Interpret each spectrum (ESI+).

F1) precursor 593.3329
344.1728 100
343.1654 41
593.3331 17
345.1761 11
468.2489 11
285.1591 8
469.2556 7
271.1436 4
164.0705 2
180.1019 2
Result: C33H45N4O6+; most likely C33H44N4O6 as [M+H]+. No structure assigned. Class: Tetrapyrroles and derivatives. (p = 0.74). Elutes at 3.9 min.
Chance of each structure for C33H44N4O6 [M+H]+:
  0.16 CCC1=C(C)C(Cc2[nH]c(C=C3N=C(CC4NC(=O)C(C)C4CC)C(C)=C3CCC(=O)O)c(CCC(=O)O)c2C)NC1=O (in silico)
  0.84 not listed
Peak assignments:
  593.3331: precursor
  468.2489: C26H34N3O5+
  344.1728: C19H24N2O4+•
  343.1654: C19H23N2O4+
  285.1591: C17H21N2O2+

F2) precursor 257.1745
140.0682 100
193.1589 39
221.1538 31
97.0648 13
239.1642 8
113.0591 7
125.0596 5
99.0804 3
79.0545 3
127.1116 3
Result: C14H25O4+; most likely C14H24O4 as [M+H]+. No structure assigned. Some main peaks are unassigned, so the spectrum may be mixed. Elutes at 3.8 min.

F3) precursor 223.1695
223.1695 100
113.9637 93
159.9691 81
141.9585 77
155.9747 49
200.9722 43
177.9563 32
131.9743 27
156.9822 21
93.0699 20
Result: The ion is C14H23O2+. This scan alone may not settle the call. Some main peaks are unassigned, so the spectrum may be mixed. Elutes at 4.1 min.

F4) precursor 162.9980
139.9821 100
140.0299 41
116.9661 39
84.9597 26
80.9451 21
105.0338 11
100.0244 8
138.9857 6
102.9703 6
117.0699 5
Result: Likely inorganic or metal-containing ion. (p = 0.80). Elutes at 4.1 min.

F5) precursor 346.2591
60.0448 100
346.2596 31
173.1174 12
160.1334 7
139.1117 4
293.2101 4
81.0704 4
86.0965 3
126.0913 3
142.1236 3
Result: The ion is C18H36NO5+. This scan alone may not settle the call. (p = 0.91). Elutes at 3.8 min.
Peak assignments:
  346.2596: precursor
  173.1174: C9H17O3+
  160.1334: C8H18NO2+

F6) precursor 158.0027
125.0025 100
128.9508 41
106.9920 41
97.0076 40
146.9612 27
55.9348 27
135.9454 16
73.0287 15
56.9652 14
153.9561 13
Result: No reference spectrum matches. No formula scored well. Elutes at 4.1 min.

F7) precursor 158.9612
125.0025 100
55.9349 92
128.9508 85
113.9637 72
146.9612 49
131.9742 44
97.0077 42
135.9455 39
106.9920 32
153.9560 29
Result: Likely inorganic or metal-containing ion. (p = 0.80). Elutes at 4.1 min.

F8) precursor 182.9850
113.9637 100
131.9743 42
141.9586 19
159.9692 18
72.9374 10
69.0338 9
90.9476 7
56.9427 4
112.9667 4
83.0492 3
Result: Likely inorganic or metal-containing ion. (p = 0.80). Elutes at 3.8 min.

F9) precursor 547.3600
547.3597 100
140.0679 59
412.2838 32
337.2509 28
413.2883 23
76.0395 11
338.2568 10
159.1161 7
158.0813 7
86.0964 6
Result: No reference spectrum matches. No formula scored well. By mass alone: 158.0813 C7H12NO3+, 86.0964 C5H12N+, 76.0395 C2H6NO2+. Elutes at 4.0 min.

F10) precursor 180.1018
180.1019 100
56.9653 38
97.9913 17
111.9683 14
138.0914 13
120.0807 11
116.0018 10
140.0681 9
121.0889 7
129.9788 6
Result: The ion is C10H14NO2+. Elutes at 3.7 min.

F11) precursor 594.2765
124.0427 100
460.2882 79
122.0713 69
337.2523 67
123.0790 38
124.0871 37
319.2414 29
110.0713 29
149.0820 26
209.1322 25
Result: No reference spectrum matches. No formula scored well. By mass alone: 149.0820 C7H9N4+, 124.0871 C6H10N3+, 122.0713 C6H8N3+, 110.0713 C5H8N3+. Often a marker: 110.0713 (histidine immonium); isomers are possible. Elutes at 4.1 min.

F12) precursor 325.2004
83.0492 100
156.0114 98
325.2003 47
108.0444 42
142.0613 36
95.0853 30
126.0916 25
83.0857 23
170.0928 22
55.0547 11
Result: The ion is C18H29O5+. This scan alone may not settle the call. Elutes at 4.0 min.

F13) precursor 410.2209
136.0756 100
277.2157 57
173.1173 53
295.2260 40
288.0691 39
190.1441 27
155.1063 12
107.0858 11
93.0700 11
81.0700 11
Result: Ion formula probably C18H36NO7S+. This scan alone may not settle the call. (p = 0.86). Elutes at 4.1 min.
Peak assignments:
  190.1441: C9H20NO3+
  173.1173: C9H17O3+
  155.1063: C9H15O2+
  107.0858: C8H11+
  93.0700: C7H9+
  81.0700: C6H9+

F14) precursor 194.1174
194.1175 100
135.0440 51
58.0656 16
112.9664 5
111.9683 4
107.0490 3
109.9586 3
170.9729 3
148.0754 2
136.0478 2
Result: C11H16NO2+; most likely C11H15NO2 as [M+H]+. No structure assigned. This scan alone may not settle the call. (p = 0.79). Elutes at 3.6 min.
Chance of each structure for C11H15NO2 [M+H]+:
  0.14 Butyl 4-aminobenzoate, CCCCOC(=O)c1ccc(N)cc1
  0.86 not listed
Peak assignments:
  194.1175: precursor
  148.0754: C9H10NO+ loss of C2H6O
  135.0440: C8H7O2+ loss of C3H9N
  107.0490: C7H7O+ loss of C4H9NO
  58.0656: C3H8N+

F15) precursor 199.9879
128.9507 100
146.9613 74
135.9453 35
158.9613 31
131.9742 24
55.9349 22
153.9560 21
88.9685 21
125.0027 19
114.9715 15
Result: Likely inorganic or metal-containing ion. (p = 0.80). Elutes at 3.9 min.

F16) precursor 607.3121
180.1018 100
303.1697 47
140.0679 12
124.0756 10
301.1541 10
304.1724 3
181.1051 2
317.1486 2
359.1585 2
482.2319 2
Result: Ion formula probably C33H43N4O7+. (p = 0.72). Elutes at 4.1 min.
Peak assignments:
  303.1697: C17H23N2O3+
  301.1541: C17H21N2O3+
  180.1018: C10H14NO2+
  124.0756: C7H10NO+

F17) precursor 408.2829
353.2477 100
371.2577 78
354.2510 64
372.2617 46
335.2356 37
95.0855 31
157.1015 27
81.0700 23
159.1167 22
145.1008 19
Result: C24H39O5+; most likely C24H38O5 as [M+H]+. No structure assigned. What was isolated is the M+1 isotope of that ion. (p = 0.79). Elutes at 4.0 min.

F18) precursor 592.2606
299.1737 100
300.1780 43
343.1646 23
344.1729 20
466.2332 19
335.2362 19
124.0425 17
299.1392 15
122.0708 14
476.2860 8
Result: Ion formula probably C26H42NO14+. The call may need more than this one scan. Elutes at 4.0 min.

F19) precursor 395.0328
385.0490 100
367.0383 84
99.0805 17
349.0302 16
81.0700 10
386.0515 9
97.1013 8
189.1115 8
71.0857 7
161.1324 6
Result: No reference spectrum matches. No formula scored well. Neutral losses: CO to 367.0383. By mass alone: 161.1324 C12H17+, 99.0805 C6H11O+, 97.1013 C7H13+, 81.0700 C6H9+, 71.0857 C5H11+. Elutes at 3.7 min.

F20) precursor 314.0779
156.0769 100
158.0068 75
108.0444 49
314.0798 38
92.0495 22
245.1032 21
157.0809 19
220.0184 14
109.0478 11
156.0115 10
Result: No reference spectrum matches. No formula scored well. By mass alone: 156.0769 C6H10N3O2+, 108.0444 C6H6NO+, 92.0495 C6H6N+. Elutes at 3.6 min.

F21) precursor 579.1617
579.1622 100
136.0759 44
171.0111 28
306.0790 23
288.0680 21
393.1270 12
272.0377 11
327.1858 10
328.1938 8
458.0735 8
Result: The ion is C30H31N2O6S2+. (p = 0.93). Elutes at 3.9 min.
Chance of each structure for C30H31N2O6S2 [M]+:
  0.30 CCNc1ccc(C(=C2C=CC(=[N+](CC)Cc3cccc(S(=O)(=O)O)c3)C=C2)c2ccccc2S(=O)(=O)O)cc1
  0.70 not listed
Peak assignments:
  579.1622: precursor
  458.0735: C22H20NO6S2+
  393.1270: C22H21N2O3S+
  328.1938: C23H24N2+•
  327.1858: C23H23N2+
  306.0790: C15H16NO4S+
  272.0377: C14H10NO3S+
  171.0111: C7H7O3S+
  136.0759: C8H10NO+

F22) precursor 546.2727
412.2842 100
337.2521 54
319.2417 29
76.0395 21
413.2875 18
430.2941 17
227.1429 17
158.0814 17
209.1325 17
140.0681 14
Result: The ion is C26H44NO9S+. Class: Steroids and steroid derivatives. (p = 0.98). Elutes at 4.0 min.
Peak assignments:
  337.2521: C24H33O+
  319.2417: C24H31+
  227.1429: C16H19O+
  209.1325: C16H17+
  158.0814: C7H12NO3+
  76.0395: C2H6NO2+

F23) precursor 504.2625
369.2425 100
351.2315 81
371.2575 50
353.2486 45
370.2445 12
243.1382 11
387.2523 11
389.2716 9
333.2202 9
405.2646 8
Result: Ion formula probably C24H42NO8S+. This scan alone may not settle the call. Elutes at 3.8 min.

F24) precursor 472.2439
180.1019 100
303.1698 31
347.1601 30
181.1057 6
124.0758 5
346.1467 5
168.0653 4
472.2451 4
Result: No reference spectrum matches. Tentative formulas, best first: C25H34N3O6+ 0.46. Elutes at 3.8 min.

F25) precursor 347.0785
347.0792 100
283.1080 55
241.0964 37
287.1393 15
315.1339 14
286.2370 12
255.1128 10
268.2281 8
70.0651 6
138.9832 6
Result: The ion is C13H16N4NaO4S+. Another ion of the same compound would help confirm this. Elutes at 4.1 min.

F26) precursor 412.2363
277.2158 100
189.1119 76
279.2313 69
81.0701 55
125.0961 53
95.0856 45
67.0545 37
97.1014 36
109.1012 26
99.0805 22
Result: C18H38NO7S+; most likely C18H34O7S as [M+NH4]+. No structure assigned. (p = 0.85). Elutes at 3.7 min.
Peak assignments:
  189.1119: C9H17O4+
  125.0961: C8H13O+
  109.1012: C8H13+
  99.0805: C6H11O+
  97.1014: C7H13+
  95.0856: C7H11+
  81.0701: C6H9+
  67.0545: C5H7+

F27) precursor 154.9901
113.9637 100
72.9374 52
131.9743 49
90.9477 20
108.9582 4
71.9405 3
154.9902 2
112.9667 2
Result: Likely inorganic or metal-containing ion. (p = 0.80). Elutes at 3.7 min.

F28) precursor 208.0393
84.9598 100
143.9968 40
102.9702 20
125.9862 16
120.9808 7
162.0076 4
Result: Probably not a sample metabolite as such: calcium adduct ion, CaC7H10N3O2+. (p = 0.80). Elutes at 3.9 min.

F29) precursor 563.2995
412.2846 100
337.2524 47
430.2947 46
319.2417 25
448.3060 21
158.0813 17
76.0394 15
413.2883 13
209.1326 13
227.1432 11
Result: The ion is C26H47N2O9S+. Elutes at 4.0 min.

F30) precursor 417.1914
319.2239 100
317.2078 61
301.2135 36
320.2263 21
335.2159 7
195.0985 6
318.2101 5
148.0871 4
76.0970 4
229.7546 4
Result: C18H34NaO7S+; most likely C18H34O7S as [M+Na]+. No structure assigned. Another ion of the same compound would help confirm this. (p = 0.74). Elutes at 3.9 min.
Peak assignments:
  319.2239: C18H32NaO3+ loss of H2O4S
  195.0985: C9H16NaO3+

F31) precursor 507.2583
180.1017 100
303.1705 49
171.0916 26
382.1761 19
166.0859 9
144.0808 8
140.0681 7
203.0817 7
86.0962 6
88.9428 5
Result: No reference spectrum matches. No formula scored well. By mass alone: 171.0916 C11H11N2+, 144.0808 C10H10N+, 86.0962 C5H12N+. Elutes at 3.8 min.

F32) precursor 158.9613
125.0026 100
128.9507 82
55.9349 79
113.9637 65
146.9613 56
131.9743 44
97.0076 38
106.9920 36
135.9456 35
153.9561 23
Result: Likely inorganic or metal-containing ion. (p = 0.80). Elutes at 3.7 min.

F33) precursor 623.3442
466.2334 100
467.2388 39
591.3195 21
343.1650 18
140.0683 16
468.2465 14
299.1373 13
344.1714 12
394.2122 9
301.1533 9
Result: Ion formula probably C34H47N4O7+. (p = 0.66). Elutes at 3.8 min.
Peak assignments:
  591.3195: C33H43N4O6+ loss of CH4O
  466.2334: C26H32N3O5+
  394.2122: C23H28N3O3+
  344.1714: C16H26NO7+
  343.1650: C19H23N2O4+
  299.1373: C14H21NO6+•
  140.0683: C5H8N4O+•

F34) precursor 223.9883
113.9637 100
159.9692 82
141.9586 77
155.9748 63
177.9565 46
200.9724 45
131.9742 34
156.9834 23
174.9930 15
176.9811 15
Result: Likely inorganic or metal-containing ion. (p = 0.80). Elutes at 3.9 min.

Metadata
Sample origin: Mus musculus
Instrument: Q Exactive
Preparation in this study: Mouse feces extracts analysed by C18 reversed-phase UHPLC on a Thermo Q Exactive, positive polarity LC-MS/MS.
Genotype: Fpr1 knockout
Medium: high-fat diet
Material: feces
Data set: SEED - Fpr1
